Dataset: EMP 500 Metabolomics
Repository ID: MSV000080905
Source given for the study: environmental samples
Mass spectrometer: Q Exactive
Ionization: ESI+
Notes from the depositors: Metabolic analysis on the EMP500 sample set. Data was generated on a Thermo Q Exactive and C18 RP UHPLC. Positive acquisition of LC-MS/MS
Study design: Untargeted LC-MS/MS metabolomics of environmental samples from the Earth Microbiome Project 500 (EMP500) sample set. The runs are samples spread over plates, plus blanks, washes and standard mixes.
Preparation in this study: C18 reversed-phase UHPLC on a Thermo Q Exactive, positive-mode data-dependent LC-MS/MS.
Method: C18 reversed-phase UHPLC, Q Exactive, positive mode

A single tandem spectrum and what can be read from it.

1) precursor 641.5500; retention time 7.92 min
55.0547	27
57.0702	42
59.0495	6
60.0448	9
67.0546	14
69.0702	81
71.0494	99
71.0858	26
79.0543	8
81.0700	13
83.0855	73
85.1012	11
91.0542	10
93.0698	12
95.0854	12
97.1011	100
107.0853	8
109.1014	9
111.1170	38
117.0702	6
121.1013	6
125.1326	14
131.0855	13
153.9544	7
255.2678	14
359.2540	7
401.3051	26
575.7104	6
Best ion formula, uncertain: C42H73O4+. (p = 0.55).
Peaks: m/z 55.0547 C4H7+; m/z 57.0702 C4H9+; m/z 59.0495 C3H7O+; m/z 67.0546 C5H7+; m/z 69.0702 C5H9+; m/z 71.0494 C4H7O+; m/z 71.0858 C5H11+; m/z 79.0543 C6H7+; m/z 81.0700 C6H9+; m/z 83.0855 C6H11+; m/z 85.1012 C6H13+; m/z 91.0542 C7H7+; m/z 93.0698 C7H9+; m/z 95.0854 C7H11+; m/z 97.1011 C7H13+; m/z 107.0853 C8H11+; m/z 109.1014 C8H13+; m/z 111.1170 C8H15+; m/z 117.0702 C9H9+; m/z 121.1013 C9H13+; m/z 125.1326 C9H17+; m/z 131.0855 C10H11+; m/z 255.2678 C17H35O+; m/z 401.3051 C26H41O3+
